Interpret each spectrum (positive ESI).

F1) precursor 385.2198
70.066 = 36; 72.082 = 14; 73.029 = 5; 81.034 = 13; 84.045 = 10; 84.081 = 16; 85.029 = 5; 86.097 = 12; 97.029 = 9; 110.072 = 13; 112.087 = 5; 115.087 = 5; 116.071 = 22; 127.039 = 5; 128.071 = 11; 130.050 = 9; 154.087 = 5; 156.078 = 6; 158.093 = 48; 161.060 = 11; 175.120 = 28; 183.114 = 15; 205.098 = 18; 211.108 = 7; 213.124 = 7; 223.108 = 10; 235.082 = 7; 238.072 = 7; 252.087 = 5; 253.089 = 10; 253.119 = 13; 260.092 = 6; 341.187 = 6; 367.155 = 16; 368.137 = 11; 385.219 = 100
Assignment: Candidate ion formulas, none certain: C16H29N6O5+ 0.25. Fragments with one fitting formula: 158.093 C6H12N3O2+, 154.087 C8H12NO2+, 130.050 C5H8NO3+, 128.071 C6H10NO2+, 127.039 C6H7O3+, 116.071 C5H10NO2+, 115.087 C5H11N2O+, 112.087 C5H10N3+, 110.072 C5H8N3+, 97.029 C5H5O2+, 86.097 C5H12N+, 85.029 C4H5O2+, 84.081 C5H10N+, 84.045 C4H6NO+, 81.034 C5H5O+, 73.029 C3H5O2+, 72.082 C4H10N+, 70.066 C4H8N+. Often a marker: 110.072 (histidine immonium), 86.097 (leucine or isoleucine immonium), 84.081 (lysine or pipecolate immonium); isomers are possible. Eluted at 5.4 min.

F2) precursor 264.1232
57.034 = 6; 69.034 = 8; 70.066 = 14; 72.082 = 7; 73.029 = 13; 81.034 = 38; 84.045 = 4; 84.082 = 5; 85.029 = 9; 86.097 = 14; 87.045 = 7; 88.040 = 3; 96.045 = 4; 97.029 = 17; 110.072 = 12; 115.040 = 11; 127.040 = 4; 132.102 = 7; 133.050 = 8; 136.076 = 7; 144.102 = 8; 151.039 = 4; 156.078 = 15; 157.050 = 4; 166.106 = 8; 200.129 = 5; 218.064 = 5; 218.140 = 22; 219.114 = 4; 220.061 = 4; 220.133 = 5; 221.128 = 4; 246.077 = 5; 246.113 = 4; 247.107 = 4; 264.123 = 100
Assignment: Likely formula C14H17NO4 ([M+H]+, ion C14H18NO4+). Eluted at 5.4 min.
Annotated peaks: 264.123: C14H18NO4+ precursor; 246.113: C14H16NO3+ (loss of H2O); 220.061: C11H10NO4+ (loss of C3H8); 157.050: C7H9O4+; 151.039: C8H7O3+; 144.102: C7H14NO2+; 136.076: C8H10NO+; 133.050: C5H9O4+; 132.102: C6H14NO2+; 127.040: C6H7O3+; 115.040: C5H7O3+; 97.029: C5H5O2+; 96.045: C5H6NO+; 88.040: C3H6NO2+; 87.045: C4H7O2+; 86.097: C5H12N+; 85.029: C4H5O2+; 84.082: C5H10N+; 84.045: C4H6NO+; 81.034: C5H5O+; 73.029: C3H5O2+; 72.082: C4H10N+; 70.066: C4H8N+; 69.034: C4H5O+; 57.034: C3H5O+

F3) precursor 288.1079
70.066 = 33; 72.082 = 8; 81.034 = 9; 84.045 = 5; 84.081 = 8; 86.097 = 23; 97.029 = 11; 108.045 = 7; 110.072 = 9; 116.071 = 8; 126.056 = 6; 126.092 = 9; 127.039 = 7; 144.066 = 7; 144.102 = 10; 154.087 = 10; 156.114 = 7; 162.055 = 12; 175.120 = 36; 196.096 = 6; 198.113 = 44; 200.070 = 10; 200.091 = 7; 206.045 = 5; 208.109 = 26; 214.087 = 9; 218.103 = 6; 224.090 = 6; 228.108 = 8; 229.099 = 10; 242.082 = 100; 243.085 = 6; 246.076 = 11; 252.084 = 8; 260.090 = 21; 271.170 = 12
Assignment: Fragments with one fitting formula: 156.114 C7H14N3O+, 154.087 C8H12NO2+, 144.102 C7H14NO2+, 144.066 C6H10NO3+, 127.039 C6H7O3+, 126.092 C7H12NO+, 126.056 C6H8NO2+, 116.071 C5H10NO2+, 110.072 C5H8N3+, 108.045 C6H6NO+, 97.029 C5H5O2+, 86.097 C5H12N+, 84.081 C5H10N+, 84.045 C4H6NO+, 81.034 C5H5O+, 72.082 C4H10N+, 70.066 C4H8N+. Often a marker: 86.097 (leucine or isoleucine immonium), 70.066 (proline immonium); isomers are possible. Eluted at 5.4 min.

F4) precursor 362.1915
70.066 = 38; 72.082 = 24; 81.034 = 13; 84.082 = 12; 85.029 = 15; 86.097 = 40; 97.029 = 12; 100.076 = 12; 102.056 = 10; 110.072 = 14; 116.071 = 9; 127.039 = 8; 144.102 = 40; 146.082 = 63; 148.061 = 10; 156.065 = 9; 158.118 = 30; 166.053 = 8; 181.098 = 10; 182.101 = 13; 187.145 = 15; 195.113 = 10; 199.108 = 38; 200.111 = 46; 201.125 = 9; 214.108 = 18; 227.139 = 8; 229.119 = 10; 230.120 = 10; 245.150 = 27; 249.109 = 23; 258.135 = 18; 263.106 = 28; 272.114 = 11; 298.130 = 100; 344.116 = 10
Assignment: Ion formula probably C15H28N3O7+. Eluted at 5.4 min.
Annotated peaks: 298.130: C14H20NO6+ (loss of CH8N2O); 272.114: C12H18NO6+ (loss of C3H10N2O); 258.135: C12H20NO5+; 249.109: C9H17N2O6+; 245.150: C11H21N2O4+; 229.119: C10H17N2O4+; 227.139: C11H19N2O3+; 214.108: C10H16NO4+; 201.125: C9H17N2O3+; 199.108: C9H15N2O3+; 195.113: C10H15N2O2+; 187.145: C9H19N2O2+; 181.098: C9H13N2O2+; 158.118: C8H16NO2+; 148.061: C5H10NO4+; 146.082: C6H12NO3+; 144.102: C7H14NO2+; 127.039: C6H7O3+; 116.071: C5H10NO2+; 110.072: C5H8N3+; 102.056: C4H8NO2+; 100.076: C5H10NO+; 97.029: C5H5O2+; 86.097: C5H12N+; 85.029: C4H5O2+; 84.082: C5H10N+; 81.034: C5H5O+; 72.082: C4H10N+; 70.066: C4H8N+

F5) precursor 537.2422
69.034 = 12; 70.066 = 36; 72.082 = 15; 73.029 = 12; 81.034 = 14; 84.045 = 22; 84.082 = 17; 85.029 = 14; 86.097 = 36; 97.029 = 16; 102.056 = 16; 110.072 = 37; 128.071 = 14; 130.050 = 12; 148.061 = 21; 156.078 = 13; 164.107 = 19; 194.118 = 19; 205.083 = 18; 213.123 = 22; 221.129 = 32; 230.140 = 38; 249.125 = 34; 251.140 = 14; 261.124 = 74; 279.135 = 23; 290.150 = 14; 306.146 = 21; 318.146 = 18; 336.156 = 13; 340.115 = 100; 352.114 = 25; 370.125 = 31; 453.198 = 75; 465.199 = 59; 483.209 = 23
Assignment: Fragments with one fitting formula: 156.078 C6H10N3O2+, 148.061 C5H10NO4+, 130.050 C5H8NO3+, 128.071 C6H10NO2+, 110.072 C5H8N3+, 102.056 C4H8NO2+, 97.029 C5H5O2+, 86.097 C5H12N+, 84.082 C5H10N+, 84.045 C4H6NO+, 81.034 C5H5O+, 73.029 C3H5O2+, 70.066 C4H8N+. Often a marker: 110.072 (histidine immonium), 86.097 (leucine or isoleucine immonium), 84.082 (lysine or pipecolate immonium); isomers are possible. Eluted at 5.4 min.

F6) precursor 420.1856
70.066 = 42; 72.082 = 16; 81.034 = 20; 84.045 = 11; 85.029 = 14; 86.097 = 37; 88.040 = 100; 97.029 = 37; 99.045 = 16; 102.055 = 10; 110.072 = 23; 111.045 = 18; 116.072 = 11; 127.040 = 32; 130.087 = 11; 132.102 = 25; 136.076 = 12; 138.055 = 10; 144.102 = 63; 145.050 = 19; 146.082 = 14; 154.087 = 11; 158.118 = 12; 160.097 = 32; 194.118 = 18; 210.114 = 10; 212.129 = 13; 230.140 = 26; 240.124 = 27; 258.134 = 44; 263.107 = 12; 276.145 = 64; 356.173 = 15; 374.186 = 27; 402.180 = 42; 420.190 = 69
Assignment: Ion formula probably C18H30NO10+. This ion alone may not settle the call. Eluted at 5.4 min.
Annotated peaks: 420.190: C18H30NO10+ precursor; 356.173: C17H26NO7+ (loss of CH2O2 + H2O); 276.145: C12H22NO6+; 258.134: C12H20NO5+; 240.124: C12H18NO4+; 230.140: C11H20NO4+; 212.129: C11H18NO3+; 210.114: C11H16NO3+; 194.118: C11H16NO2+; 160.097: C7H14NO3+; 158.118: C8H16NO2+; 154.087: C8H12NO2+; 146.082: C6H12NO3+; 145.050: C6H9O4+; 144.102: C7H14NO2+; 138.055: C7H8NO2+; 136.076: C8H10NO+; 132.102: C6H14NO2+; 130.087: C6H12NO2+; 127.040: C6H7O3+; 116.072: C5H10NO2+; 111.045: C6H7O2+; 102.055: C4H8NO2+; 99.045: C5H7O2+; 97.029: C5H5O2+; 88.040: C3H6NO2+; 86.097: C5H12N+; 85.029: C4H5O2+; 84.045: C4H6NO+; 81.034: C5H5O+; 72.082: C4H10N+; 70.066: C4H8N+

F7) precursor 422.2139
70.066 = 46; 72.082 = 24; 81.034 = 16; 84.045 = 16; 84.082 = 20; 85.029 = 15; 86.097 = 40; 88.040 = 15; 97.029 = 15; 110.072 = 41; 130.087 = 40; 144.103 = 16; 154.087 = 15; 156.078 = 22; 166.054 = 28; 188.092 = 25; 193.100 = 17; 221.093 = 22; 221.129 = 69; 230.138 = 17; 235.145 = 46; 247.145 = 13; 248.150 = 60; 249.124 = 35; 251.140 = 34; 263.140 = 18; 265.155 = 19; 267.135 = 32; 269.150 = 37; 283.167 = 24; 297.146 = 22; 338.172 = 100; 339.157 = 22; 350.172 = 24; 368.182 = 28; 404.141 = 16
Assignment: Fragments with one fitting formula: 156.078 C6H10N3O2+, 154.087 C8H12NO2+, 144.103 C7H14NO2+, 130.087 C6H12NO2+, 110.072 C5H8N3+, 97.029 C5H5O2+, 88.040 C3H6NO2+, 86.097 C5H12N+, 84.082 C5H10N+, 84.045 C4H6NO+, 81.034 C5H5O+, 72.082 C4H10N+, 70.066 C4H8N+. Often a marker: 110.072 (histidine immonium), 86.097 (leucine or isoleucine immonium), 84.082 (lysine or pipecolate immonium); isomers are possible. Eluted at 5.4 min.

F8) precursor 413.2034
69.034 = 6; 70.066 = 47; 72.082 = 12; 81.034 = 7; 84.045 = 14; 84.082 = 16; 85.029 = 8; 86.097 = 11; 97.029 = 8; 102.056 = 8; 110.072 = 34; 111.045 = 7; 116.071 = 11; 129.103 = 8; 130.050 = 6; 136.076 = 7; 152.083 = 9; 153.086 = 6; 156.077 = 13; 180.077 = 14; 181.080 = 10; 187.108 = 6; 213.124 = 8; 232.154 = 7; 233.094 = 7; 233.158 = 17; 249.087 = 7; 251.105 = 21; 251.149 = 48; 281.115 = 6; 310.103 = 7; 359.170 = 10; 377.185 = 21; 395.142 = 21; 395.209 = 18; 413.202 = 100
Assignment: Losses from the precursor: 2 H2O to 377.185. Fragments with one fitting formula: 156.077 C6H10N3O2+, 152.083 C7H10N3O+, 136.076 C8H10NO+, 130.050 C5H8NO3+, 129.103 C6H13N2O+, 116.071 C5H10NO2+, 111.045 C6H7O2+, 110.072 C5H8N3+, 102.056 C4H8NO2+, 97.029 C5H5O2+, 86.097 C5H12N+, 85.029 C4H5O2+, 84.082 C5H10N+, 84.045 C4H6NO+, 81.034 C5H5O+, 70.066 C4H8N+, 69.034 C4H5O+. Often a marker: 110.072 (histidine immonium), 86.097 (leucine or isoleucine immonium), 84.082 (lysine or pipecolate immonium); isomers are possible. Eluted at 5.4 min.

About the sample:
Source given for the study: cereal vinegar sediment (food)
Acquired on: Q Exactive HF-X
Study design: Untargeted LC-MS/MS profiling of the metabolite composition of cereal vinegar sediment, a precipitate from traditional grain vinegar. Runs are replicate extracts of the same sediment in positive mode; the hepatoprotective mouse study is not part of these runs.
Preparation in this study: 100 mg sediment extracted with 80% methanol containing 2-chlorophenylalanine, bead grinding, ultrasonication, centrifugation, 0.22 um filtration. Vanquish UHPLC, HSS T3 column, Q Exactive HF-X, positive mode, DDA HCD.
Run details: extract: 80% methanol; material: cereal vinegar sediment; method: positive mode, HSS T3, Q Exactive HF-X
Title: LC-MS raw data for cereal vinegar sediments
